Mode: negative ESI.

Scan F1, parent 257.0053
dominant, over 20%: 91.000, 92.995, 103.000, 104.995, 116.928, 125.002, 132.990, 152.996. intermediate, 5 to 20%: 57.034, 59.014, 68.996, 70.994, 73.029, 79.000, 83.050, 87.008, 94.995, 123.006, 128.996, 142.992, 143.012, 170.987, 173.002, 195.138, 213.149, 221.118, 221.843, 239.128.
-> Ion formula probably C6H4F7O3-. (p = 0.63) The spectrum may be mixed. Eluted at 11.8 min. Collision energy 35.
Peak formulas, by exact mass: m/z 59.014 C2H3O2-; m/z 68.996 CF3-; m/z 70.994 C3FO-; m/z 79.000 C2HF2O-; m/z 87.008 C3H3O3-; m/z 91.000 C3HF2O-; m/z 92.995 C3F3-; m/z 94.995 C2HF2O2-; m/z 103.000 C4HF2O-; m/z 104.995 C4F3-; m/z 123.006 C4H2F3O-; m/z 132.990 C5F3O-; m/z 142.992 C4F5-; m/z 143.012 C4H3F4O-; m/z 152.996 C5HF4O-; m/z 173.002 C5H2F5O-

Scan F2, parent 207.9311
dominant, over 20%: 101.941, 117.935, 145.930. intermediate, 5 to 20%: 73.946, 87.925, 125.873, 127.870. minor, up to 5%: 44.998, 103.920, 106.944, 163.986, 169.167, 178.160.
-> Reads as inorganic or metal-containing ion. (p = 0.80). Eluted at 11.4 min. Collision energy 20.

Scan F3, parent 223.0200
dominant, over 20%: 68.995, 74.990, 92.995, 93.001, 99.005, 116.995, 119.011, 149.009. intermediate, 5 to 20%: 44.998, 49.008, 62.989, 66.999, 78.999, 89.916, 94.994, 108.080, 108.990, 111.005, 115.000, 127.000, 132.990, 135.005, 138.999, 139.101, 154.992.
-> Ion formula probably C6H5F6O2-. A better scan would help confirm this. The spectrum may be mixed. Eluted at 11.4 min. Collision energy 45.

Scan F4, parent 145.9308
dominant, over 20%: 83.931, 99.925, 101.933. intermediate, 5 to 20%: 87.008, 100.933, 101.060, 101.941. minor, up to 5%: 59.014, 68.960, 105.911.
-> Reads as inorganic or metal-containing ion. (p = 0.80). Eluted at 11.7 min. Collision energy 20.

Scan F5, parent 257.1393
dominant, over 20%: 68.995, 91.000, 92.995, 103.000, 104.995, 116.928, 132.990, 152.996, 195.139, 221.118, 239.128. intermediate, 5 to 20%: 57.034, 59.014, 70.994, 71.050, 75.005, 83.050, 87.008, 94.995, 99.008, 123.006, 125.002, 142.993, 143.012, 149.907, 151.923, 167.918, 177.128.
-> The ion is C13H21O5-. Much of the strong signal is not assigned to this ion. The spectrum may be mixed. Eluted at 11.8 min. Collision energy 35.

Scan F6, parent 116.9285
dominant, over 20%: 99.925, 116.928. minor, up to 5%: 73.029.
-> Reads as inorganic or metal-containing ion. A better scan would help confirm this. (p = 0.78). Eluted at 11.6 min. Collision energy 35.

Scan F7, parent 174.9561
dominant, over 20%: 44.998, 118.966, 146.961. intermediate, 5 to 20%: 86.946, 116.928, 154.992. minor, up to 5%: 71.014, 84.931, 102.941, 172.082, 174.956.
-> Reads as inorganic or metal-containing ion. (p = 0.80). Eluted at 11.9 min. Collision energy 20.

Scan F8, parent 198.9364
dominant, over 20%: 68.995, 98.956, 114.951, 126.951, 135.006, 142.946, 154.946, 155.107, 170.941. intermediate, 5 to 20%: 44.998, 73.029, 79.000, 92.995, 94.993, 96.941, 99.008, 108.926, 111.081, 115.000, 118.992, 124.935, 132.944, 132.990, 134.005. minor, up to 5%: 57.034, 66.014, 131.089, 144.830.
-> Reads as inorganic or metal-containing ion. (p = 0.80). Eluted at 11.4 min. Collision energy 20.

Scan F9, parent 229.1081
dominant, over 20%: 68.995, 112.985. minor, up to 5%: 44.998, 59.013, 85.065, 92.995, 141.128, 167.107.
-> Ion formula probably C11H17O5-. Much of the strong signal is not assigned to this ion. The spectrum may be mixed. Eluted at 11.3 min. Collision energy 35.

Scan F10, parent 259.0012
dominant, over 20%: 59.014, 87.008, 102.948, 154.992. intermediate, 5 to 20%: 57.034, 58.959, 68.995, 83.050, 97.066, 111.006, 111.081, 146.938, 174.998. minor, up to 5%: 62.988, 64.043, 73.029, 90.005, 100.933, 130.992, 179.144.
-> Formula: undetermined. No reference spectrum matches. The spectrum may be mixed. Eluted at 11.3 min. Collision energy 35.

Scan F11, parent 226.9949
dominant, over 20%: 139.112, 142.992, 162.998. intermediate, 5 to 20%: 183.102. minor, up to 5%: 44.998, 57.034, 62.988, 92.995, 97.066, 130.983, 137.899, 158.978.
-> The ion is C5H2F7O2-. Much of the strong signal is not assigned to this ion. The spectrum may be mixed. Eluted at 11.3 min. Collision energy 20.

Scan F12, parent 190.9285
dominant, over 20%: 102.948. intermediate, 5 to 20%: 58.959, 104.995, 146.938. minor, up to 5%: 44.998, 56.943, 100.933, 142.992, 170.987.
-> Reads as inorganic or metal-containing ion. (p = 0.80). Eluted at 11.3 min. Collision energy 20.

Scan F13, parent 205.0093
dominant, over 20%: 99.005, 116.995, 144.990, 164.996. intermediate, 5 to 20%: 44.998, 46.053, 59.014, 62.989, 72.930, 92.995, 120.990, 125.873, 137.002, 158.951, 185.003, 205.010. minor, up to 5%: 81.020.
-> The ion is C6H3F6O-. (p = 0.93). Eluted at 11.7 min. Collision energy 20.
Peak formulas, by exact mass: m/z 92.995 C3F3-; m/z 99.005 C5HF2-; m/z 116.995 C5F3-; m/z 120.990 C4F3O-; m/z 137.002 C5HF4-; m/z 185.003 C6H2F5O-; m/z 205.010 C6H3F6O- (precursor)

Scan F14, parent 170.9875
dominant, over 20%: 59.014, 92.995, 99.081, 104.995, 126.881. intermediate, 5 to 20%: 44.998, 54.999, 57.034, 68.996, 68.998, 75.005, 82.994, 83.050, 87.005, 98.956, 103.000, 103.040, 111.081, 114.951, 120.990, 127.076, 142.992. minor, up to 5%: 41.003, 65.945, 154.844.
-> Ion formula probably C5F5O-. (p = 0.68) The spectrum may be mixed. Eluted at 11.3 min. Collision energy 35.
Peak formulas, by exact mass: m/z 54.999 C3F-; m/z 68.996 CF3-; m/z 82.994 C4FO-; m/z 92.995 C3F3-; m/z 104.995 C4F3-; m/z 120.990 C4F3O-; m/z 142.992 C4F5-

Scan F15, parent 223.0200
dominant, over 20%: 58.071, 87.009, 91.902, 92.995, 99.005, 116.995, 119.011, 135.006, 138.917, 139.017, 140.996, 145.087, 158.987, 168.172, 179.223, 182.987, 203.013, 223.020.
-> Ion formula probably C6H5F6O2-. (p = 0.61). Eluted at 11.2 min. Collision energy 20.
Peak formulas, by exact mass: m/z 92.995 C3F3-; m/z 99.005 C5HF2-; m/z 116.995 C5F3-; m/z 119.011 C5H2F3-; m/z 135.006 C5H2F3O-; m/z 139.017 C5H3F4-; m/z 140.996 C4HF4O-; m/z 158.987 C4F5O-; m/z 182.987 C3HF6O2-; m/z 203.013 C6H4F5O2-; m/z 223.020 C6H5F6O2- (precursor)

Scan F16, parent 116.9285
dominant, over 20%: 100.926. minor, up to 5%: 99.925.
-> Reads as inorganic or metal-containing ion. (p = 0.80). Eluted at 11.2 min. Collision energy 45.

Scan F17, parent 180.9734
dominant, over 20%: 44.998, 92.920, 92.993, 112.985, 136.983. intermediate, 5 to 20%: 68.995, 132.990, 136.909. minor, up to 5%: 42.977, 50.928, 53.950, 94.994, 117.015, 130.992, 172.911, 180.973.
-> Reads as inorganic or metal-containing ion. (p = 0.80). Eluted at 11.3 min. Collision energy 20.

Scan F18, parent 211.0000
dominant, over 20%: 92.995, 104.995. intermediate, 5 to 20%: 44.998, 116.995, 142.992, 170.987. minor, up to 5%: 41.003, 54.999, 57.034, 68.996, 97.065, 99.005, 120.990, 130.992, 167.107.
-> Ion formula probably C5H2F7O-. (p = 0.86). Eluted at 11.5 min. Collision energy 35.
Peak formulas, by exact mass: m/z 68.996 CF3-; m/z 92.995 C3F3-; m/z 104.995 C4F3-; m/z 116.995 C2HF4O-; m/z 142.992 C4F5-

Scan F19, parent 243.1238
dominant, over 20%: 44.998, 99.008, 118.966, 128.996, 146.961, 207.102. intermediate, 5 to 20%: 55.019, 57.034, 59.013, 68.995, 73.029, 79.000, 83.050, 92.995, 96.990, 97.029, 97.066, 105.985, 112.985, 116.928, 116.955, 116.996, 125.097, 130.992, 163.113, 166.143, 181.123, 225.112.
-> The ion is C12H19O5-. Much of the strong signal is not assigned to this ion. The spectrum may be mixed. Eluted at 11.4 min. Collision energy 35.

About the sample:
Organism or sample type: Homo sapiens
Mass spectrometer: Thermo Orbitrap Fusion Lumos Tribrid
Preparation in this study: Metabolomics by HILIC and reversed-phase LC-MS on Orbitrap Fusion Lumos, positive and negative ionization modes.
This injection: material: CAR-T cells; treatment: untreated control; method: reversed-phase negative mode; health: leukemia, short-term responder to CD19 CAR T therapy
Data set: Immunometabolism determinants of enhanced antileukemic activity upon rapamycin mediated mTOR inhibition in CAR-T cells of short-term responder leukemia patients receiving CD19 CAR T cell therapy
